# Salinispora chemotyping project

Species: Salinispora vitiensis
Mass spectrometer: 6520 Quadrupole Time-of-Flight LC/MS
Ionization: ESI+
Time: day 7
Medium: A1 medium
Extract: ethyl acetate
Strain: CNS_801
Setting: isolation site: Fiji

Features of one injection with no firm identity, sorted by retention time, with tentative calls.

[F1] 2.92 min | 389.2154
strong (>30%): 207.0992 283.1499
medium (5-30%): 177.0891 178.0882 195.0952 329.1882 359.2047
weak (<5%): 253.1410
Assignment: Likely formula C15H28N6O6 ([M+H]+, ion C15H29N6O6+). Estimated probability 0.75.
Peak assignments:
  207.0992 = C8H11N6O+
  253.1410 = C10H17N6O2+
  283.1499 = C11H19N6O3+
  359.2047 = C14H27N6O5+
Structure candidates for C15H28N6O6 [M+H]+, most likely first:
  COCN(COC)c1nc(N(COC)COC)nc(N2COC(C)OC2)n1 9%
  COCN(CC=O)c1nc(N(COC)COC)nc(N(COC)COC)n1 6%
  none of these 85%

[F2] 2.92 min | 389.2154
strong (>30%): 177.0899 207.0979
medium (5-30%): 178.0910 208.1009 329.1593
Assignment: Likely formula C15H28N6O6 ([M+H]+, ion C15H29N6O6+). Estimated probability 0.86.
Peak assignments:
  177.0899 = C11H13O2+
Structure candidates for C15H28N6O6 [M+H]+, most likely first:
  COCN(COC)c1nc(N(COC)COC)nc(N2COC(C)OC2)n1 10%
  COCN(COC)c1nc(N(COC)COC)nc(N(COC)C(C)=O)n1 (in silico) 3%
  none of these 87%

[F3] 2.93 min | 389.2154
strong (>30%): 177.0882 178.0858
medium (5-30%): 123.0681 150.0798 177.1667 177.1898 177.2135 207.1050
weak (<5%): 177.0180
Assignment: Likely formula C15H28N6O6 ([M+H]+, ion C15H29N6O6+). This scan alone may not settle the call. Estimated probability 0.82.
Peak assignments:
  177.0180 = C9H5O4+
  177.0882 = C7H9N6+
  178.0858 = C10H12NO2+
Structure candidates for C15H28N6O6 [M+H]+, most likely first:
  COCN(COC)c1nc(N(COC)COC)nc(N2COC(C)OC2)n1 9%
  COCN(COC)c1nc(N(COC)COC)nc(N(COC)C(C)=O)n1 (in silico) 3%
  none of these 88%

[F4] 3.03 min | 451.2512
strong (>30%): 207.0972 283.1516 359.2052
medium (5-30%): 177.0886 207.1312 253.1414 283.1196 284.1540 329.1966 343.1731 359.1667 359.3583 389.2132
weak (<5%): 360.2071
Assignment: Tentative composition C17H35N6O8+. Estimated probability 0.57.
Peak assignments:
  177.0886 = C7H9N6+
  343.1731 = C15H25N3O6+•
  359.2052 = C14H27N6O5+
  389.2132 = C15H29N6O6+
Structure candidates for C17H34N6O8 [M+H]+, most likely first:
  COCOCN(COC)c1nc(N(COC)COC)nc(N(COC)COCOC)n1 16%
  none of these 84%

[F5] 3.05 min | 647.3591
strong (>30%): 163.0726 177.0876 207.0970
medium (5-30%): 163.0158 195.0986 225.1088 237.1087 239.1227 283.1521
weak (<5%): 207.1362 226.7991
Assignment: Tentative composition C24H47N12O9+. Estimated probability 0.54.
Peak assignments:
  163.0726 = C6H7N6+
  239.1227 = C8H19N2O6+
Structure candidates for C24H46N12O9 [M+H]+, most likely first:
  COCN(COC)c1nc(NCOCNc2nc(N(COC)COC)nc(N(COC)COC)n2)nc(N(COC)COC)n1 33%
  none of these 67%

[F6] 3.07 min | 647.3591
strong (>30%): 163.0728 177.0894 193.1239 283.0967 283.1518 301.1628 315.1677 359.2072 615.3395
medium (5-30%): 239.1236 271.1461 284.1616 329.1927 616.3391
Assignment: Tentative composition C40H47N4O4+. This scan alone may not settle the call. Estimated probability 0.73.
Peak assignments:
  163.0728 = C8H9N3O+•
  271.1461 = C21H19+
  283.1518 = C13H21N3O4+•
  284.1616 = C13H22N3O4+
  315.1677 = C18H23N2O3+
  359.2072 = C19H27N4O3+
  616.3391 = C39H44N4O3+•

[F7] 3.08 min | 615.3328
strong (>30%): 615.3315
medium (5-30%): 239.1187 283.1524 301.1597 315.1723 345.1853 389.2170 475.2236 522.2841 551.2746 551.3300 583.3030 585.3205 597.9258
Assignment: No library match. No confident formula. Losses from the precursor: CH2O to 585.3205, CH4O to 583.3030.

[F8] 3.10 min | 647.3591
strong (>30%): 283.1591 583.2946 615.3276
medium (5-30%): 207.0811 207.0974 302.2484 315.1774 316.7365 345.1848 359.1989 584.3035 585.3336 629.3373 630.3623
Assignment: Tentative composition C40H47N4O4+. This scan alone may not settle the call. Estimated probability 0.88.
Peak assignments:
  207.0811 = C15H11O+
  302.2484 = C20H32NO+
  345.1848 = C24H25O2+
  359.1989 = C25H27O2+
  583.2946 = C39H39N2O3+
  584.3035 = C39H40N2O3+•
  585.3336 = C39H43N3O2+•
  615.3276 = C39H43N4O3+
Structure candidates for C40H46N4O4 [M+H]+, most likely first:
  CCC12C=CCN3CCC4(c5ccccc5NC45OC4(CC)CC67CC(C(=O)OC)=C8Nc9ccccc9C8(CCN6C4C5C1)C7O)C32 15%
  CCC12CC34CC(C(=O)OC)=C5Nc6ccccc6C56CCN3C1C1CC3(C(C)O)CCCN5CCC7(c8ccccc8N(C64)C17O2)C53 (in silico) 3%
  none of these 82%

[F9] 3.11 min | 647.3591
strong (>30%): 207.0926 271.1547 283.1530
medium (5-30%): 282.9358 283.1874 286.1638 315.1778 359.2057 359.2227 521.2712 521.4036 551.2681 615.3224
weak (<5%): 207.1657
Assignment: Tentative composition C40H47N4O4+. This scan alone may not settle the call. Estimated probability 0.86.
Peak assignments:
  207.0926 = C14H11N2+
  271.1547 = C15H19N4O+
  283.1530 = C16H19N4O+
  359.2057 = C19H27N4O3+
Structure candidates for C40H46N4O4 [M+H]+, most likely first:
  CCC12C=CCN3CCC4(c5ccccc5NC45OC4(CC)CC67CC(C(=O)OC)=C8Nc9ccccc9C8(CCN6C4C5C1)C7O)C32 15%
  CCC12CC34CC(C(=O)OC)=C5Nc6ccccc6C56CCN3C1C1CC3(C(C)O)CCCN5CCC7(c8ccccc8N(C64)C17O2)C53 (in silico) 3%
  none of these 82%

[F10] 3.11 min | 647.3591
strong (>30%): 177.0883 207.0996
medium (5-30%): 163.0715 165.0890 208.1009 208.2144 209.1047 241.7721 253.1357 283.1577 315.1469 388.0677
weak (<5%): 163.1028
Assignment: Tentative composition C40H47N4O4+. Estimated probability 0.54.
Peak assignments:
  163.0715 = C5H11N2O4+
  177.0883 = C9H11N3O+•
  207.0996 = C10H13N3O2+•
  283.1577 = C18H21NO2+•

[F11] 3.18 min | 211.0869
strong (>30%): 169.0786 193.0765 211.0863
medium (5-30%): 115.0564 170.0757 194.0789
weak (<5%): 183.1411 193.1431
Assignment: [M+H]+ of C13H10N2O; a weak lead is 1-acetyl beta carboline, CC(=O)c1nccc2c1[nH]c1ccccc12 or something close to it. This scan alone may not settle the call. Estimated probability 0.54.
Peak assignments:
  193.0765 = C13H9N2+
  211.0863 = precursor
Structure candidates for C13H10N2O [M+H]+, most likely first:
  1-acetyl beta carboline, CC(=O)c1nccc2c1[nH]c1ccccc12 43%
  1-(1H-perimidin-2-yl)ethanone, CC(=O)C1=Nc2cccc3cccc(c23)N1 5%
  1-(9H-pyrido[3,4-b]indol-4-yl)ethanone, CC(=O)c1cncc2[nH]c3ccccc3c12 3%
  none of these 49%

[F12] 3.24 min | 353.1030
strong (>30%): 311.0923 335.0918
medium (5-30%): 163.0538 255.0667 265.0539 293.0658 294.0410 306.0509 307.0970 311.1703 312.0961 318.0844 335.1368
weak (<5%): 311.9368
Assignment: Likely formula C20H16O6 ([M+H]+, ion C20H17O6+). This scan alone may not settle the call. Estimated probability 0.92.
Peak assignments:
  163.0538 = C13H7+
  307.0970 = C19H15O4+
  311.0923 = C18H15O5+
  335.0918 = C20H15O5+
Structure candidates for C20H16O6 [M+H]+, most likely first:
  COc1cccc2c1C(=O)c1c(O)cc3c(c1C2=O)C(=O)CC(C)(O)C3 28%
  CCC1(O)CC(=O)c2c(cc(O)c3c2C(=O)c2cccc(O)c2C3=O)C1 9%
  none of these 63%

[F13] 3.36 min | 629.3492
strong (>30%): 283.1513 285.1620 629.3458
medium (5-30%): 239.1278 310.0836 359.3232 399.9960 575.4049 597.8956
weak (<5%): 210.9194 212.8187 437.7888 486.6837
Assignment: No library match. Candidate ion formulas, none certain: C39H49O7+ 0.18.

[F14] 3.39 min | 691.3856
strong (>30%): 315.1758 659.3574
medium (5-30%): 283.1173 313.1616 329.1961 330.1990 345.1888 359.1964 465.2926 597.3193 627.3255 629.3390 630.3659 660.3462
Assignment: Tentative composition C42H51N4O5+. Estimated probability 0.90.
Peak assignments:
  283.1173 = C15H15N4O2+
  313.1616 = C14H23N3O5+•
  315.1758 = C23H23O+
  329.1961 = C18H25N4O2+
  330.1990 = C24H26O+•
  359.1964 = C20H27N2O4+
  465.2926 = C32H37N2O+
  597.3193 = C39H41N4O2+
  629.3390 = C41H45N2O4+
  630.3659 = C41H48N3O3+
  659.3574 = C41H47N4O4+
  660.3462 = C41H46N3O5+
Structure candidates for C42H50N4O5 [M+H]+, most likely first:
  CCC12CC3CC4(CN5CCC67C(=C(C(=O)OC)CC8(CCOC48)C56)Nc4ccccc47)CN4c5ccccc5C5(CCN(CC(O)C1O)C25)C34 5%
  CCc1c(CC)c2cc3nc(cc4[nH]c(cc5nc(cc1[nH]2)C(=O)C5(CC)CC)c(CC)c4CC)C1=CCC(C(=O)OC)=C(C(=O)OC)C13CC 4%
  CCc1c(CC)c2cc3nc(cc4[nH]c(cc5nc(cc1[nH]2)C(=O)C5(CC)CC)c(CC)c4CC)C1(CC)C3=CCC(C(=O)OC)=C1C(=O)OC 4%
  none of these 87%

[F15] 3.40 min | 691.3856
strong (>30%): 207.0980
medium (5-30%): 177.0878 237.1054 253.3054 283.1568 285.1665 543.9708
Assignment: Tentative composition C42H51N4O5+. This scan alone may not settle the call. Estimated probability 0.88.
Peak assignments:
  177.0878 = C6H13N2O4+
  207.0980 = C7H15N2O5+
  285.1665 = C13H23N3O4+•
Structure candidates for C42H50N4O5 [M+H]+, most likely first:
  CCC12CC3CC4(CN5CCC67C(=C(C(=O)OC)CC8(CCOC48)C56)Nc4ccccc47)CN4c5ccccc5C5(CCN(CC(O)C1O)C25)C34 4%
  CCc1c(CC)c2cc3nc(cc4[nH]c(cc5nc(cc1[nH]2)C(=O)C5(CC)CC)c(CC)c4CC)C1=CCC(C(=O)OC)=C(C(=O)OC)C13CC 3%
  CCc1c(CC)c2cc3nc(cc4[nH]c(cc5nc(cc1[nH]2)C(=O)C5(CC)CC)c(CC)c4CC)C1(CC)C3=CCC(C(=O)OC)=C1C(=O)OC 3%
  none of these 90%
